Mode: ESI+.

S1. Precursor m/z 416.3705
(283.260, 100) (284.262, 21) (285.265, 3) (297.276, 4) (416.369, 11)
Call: Tentative composition C24H50NO4+. RT = 519 s.
Assigned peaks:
283.260 C18H35O2+
297.276 C19H37O2+
416.369 C24H50NO4+ (precursor)

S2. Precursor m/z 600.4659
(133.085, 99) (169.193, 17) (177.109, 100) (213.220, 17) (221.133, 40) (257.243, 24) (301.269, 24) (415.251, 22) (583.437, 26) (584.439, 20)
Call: Tentatively Polidocanol, CCCCCCCCCCCCOCCOCCOCCOCCOCCOCCOCCOCCOCCO or a related isomer (C30H62O10, [M+NH4]+). RT = 519 s.
Assigned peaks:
133.085 C6H13O3+
169.193 C12H25+
213.220 C14H29O+
221.133 C17H17+
415.251 C18H39O10+
583.437 C30H63O10+
584.439 C29H62NO10+
Candidates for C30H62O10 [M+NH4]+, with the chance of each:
Polidocanol, CCCCCCCCCCCCOCCOCCOCCOCCOCCOCCOCCOCCOCCO 0.58
something else 0.42

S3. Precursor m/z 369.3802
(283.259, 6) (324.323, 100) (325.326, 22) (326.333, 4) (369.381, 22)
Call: Likely Stearamidopropyl dimethylamine, CCCCCCCCCCCCCCCCCC(=O)NCCCN(C)C or a close isomer (C23H48N2O, [M+H]+). Class: Fatty Acyls. RT = 519 s.
Assigned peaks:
324.323 C21H42NO+
369.381 C23H49N2O+ (precursor)
Candidates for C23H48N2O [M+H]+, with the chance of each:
Stearamidopropyl dimethylamine, CCCCCCCCCCCCCCCCCC(=O)NCCCN(C)C 0.80
something else 0.20

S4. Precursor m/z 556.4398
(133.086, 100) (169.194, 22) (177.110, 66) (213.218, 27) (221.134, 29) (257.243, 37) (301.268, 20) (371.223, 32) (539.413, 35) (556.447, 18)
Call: Tentatively Octaethylene glycol monododecyl ether, CCCCCCCCCCCCOCCOCCOCCOCCOCCOCCOCCOCCO or a related isomer (C28H58O9, [M+NH4]+). Class: Organooxygen compounds. RT = 521 s.
Assigned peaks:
133.086 C6H13O3+
169.194 C12H25+
221.134 C17H17+
371.223 C16H35O9+
539.413 C28H59O9+
556.447 C28H62NO9+ (precursor)
Candidates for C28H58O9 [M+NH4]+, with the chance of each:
Octaethylene glycol monododecyl ether, CCCCCCCCCCCCOCCOCCOCCOCCOCCOCCOCCOCCO 0.60
something else 0.40

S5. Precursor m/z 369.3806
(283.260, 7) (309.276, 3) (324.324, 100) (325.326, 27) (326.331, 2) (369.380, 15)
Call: Likely Stearamidopropyl dimethylamine, CCCCCCCCCCCCCCCCCC(=O)NCCCN(C)C or a close isomer (C23H48N2O, [M+H]+). Class: Fatty Acyls. RT = 521 s.
Assigned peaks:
324.324 C21H42NO+
369.380 C23H49N2O+ (precursor)
Candidates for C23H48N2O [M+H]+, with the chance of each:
Stearamidopropyl dimethylamine, CCCCCCCCCCCCCCCCCC(=O)NCCCN(C)C 0.80
something else 0.20

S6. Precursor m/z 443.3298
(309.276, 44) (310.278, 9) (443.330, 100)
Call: C23H48NaO6+; most likely C23H48O6 as [M+Na]+. No structure assigned. Another ion of the same compound would help confirm this. RT = 533 s

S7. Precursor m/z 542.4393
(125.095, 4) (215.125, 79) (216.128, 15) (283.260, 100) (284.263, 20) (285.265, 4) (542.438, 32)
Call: Tentative composition C31H60NO6+. RT = 534 s.
Assigned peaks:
215.125 C11H19O4+
283.260 C18H35O2+
542.438 C31H60NO6+ (precursor)
Candidates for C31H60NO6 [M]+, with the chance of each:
CCCCCCCCCCCCCCCC(=O)OCC[N+](C)(C)CCOC(=O)CCCCCCCC(=O)O (in silico) 0.15
something else 0.85

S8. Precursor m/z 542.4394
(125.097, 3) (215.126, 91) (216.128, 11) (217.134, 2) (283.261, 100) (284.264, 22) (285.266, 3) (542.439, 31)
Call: Tentative composition C31H60NO6+. RT = 535 s.
Assigned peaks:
215.126 C11H19O4+
283.261 C18H35O2+
542.439 C31H60NO6+ (precursor)
Candidates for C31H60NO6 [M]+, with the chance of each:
CCCCCCCCCCCCCCCC(=O)OCC[N+](C)(C)CCOC(=O)CCCCCCCC(=O)O (in silico) 0.15
something else 0.85

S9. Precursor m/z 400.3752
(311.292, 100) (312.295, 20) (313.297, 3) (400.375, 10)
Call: Tentatively 2-hydroxyethyl-dimethyl-(2-octadecanoyloxyethyl)azanium, CCCCCCCCCCCCCCCCCC(=O)OCC[N+](C)(C)CCO or a related isomer (C24H50NO3, [M]+). RT = 541 s.
Assigned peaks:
311.292 C20H39O2+
400.375 C24H50NO3+ (precursor)
Candidates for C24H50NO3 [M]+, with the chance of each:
2-hydroxyethyl-dimethyl-(2-octadecanoyloxyethyl)azanium, CCCCCCCCCCCCCCCCCC(=O)OCC[N+](C)(C)CCO 0.59
something else 0.41

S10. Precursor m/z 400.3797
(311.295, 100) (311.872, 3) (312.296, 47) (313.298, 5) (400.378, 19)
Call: Tentatively 2-hydroxyethyl-dimethyl-(2-octadecanoyloxyethyl)azanium, CCCCCCCCCCCCCCCCCC(=O)OCC[N+](C)(C)CCO or a related isomer (C24H50NO3, [M]+). RT = 544 s.
Assigned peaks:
311.295 C20H39O2+
400.378 C24H50NO3+ (precursor)
Candidates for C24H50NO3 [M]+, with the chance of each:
2-hydroxyethyl-dimethyl-(2-octadecanoyloxyethyl)azanium, CCCCCCCCCCCCCCCCCC(=O)OCC[N+](C)(C)CCO 0.59
something else 0.41

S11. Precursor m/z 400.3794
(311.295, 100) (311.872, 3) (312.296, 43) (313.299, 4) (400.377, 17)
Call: Tentatively 2-hydroxyethyl-dimethyl-(2-octadecanoyloxyethyl)azanium, CCCCCCCCCCCCCCCCCC(=O)OCC[N+](C)(C)CCO or a related isomer (C24H50NO3, [M]+). RT = 546 s.
Assigned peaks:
311.295 C20H39O2+
400.377 C24H50NO3+ (precursor)
Candidates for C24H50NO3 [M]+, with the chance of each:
2-hydroxyethyl-dimethyl-(2-octadecanoyloxyethyl)azanium, CCCCCCCCCCCCCCCCCC(=O)OCC[N+](C)(C)CCO 0.59
something else 0.41

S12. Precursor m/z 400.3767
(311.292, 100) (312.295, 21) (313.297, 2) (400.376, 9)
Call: Tentatively 2-hydroxyethyl-dimethyl-(2-octadecanoyloxyethyl)azanium, CCCCCCCCCCCCCCCCCC(=O)OCC[N+](C)(C)CCO or a related isomer (C24H50NO3, [M]+). RT = 553 s.
Assigned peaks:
311.292 C20H39O2+
400.376 C24H50NO3+ (precursor)
Candidates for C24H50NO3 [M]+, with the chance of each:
2-hydroxyethyl-dimethyl-(2-octadecanoyloxyethyl)azanium, CCCCCCCCCCCCCCCCCC(=O)OCC[N+](C)(C)CCO 0.59
something else 0.41

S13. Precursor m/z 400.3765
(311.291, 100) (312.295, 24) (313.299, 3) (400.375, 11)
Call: Tentatively 2-hydroxyethyl-dimethyl-(2-octadecanoyloxyethyl)azanium, CCCCCCCCCCCCCCCCCC(=O)OCC[N+](C)(C)CCO or a related isomer (C24H50NO3, [M]+). RT = 555 s.
Assigned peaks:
311.291 C20H39O2+
400.375 C24H50NO3+ (precursor)
Candidates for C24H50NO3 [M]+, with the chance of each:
2-hydroxyethyl-dimethyl-(2-octadecanoyloxyethyl)azanium, CCCCCCCCCCCCCCCCCC(=O)OCC[N+](C)(C)CCO 0.59
something else 0.41

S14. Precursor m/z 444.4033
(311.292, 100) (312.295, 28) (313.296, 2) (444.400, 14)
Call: Tentative composition C26H54NO4+. RT = 565 s.
Assigned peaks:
311.292 C20H39O2+
444.400 C26H54NO4+ (precursor)
Candidates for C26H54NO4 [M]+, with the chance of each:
CCCCCCCCCCCCCCCCCC(=O)OCC[N+](C)(C)CCOCCO (in silico) 0.11
something else 0.89

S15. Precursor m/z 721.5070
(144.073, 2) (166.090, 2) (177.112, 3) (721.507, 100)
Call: Composition C36H74NaO12+; not identified further. Another ion of the same compound would help confirm this. RT = 570 s

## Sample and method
Organism listed for the study: Homo sapiens
Acquired on: maXis
Preparation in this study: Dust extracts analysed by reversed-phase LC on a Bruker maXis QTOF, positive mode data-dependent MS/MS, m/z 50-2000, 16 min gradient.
Material: child mattress dust
Health: no asthma
Dataset: Mattress Dust
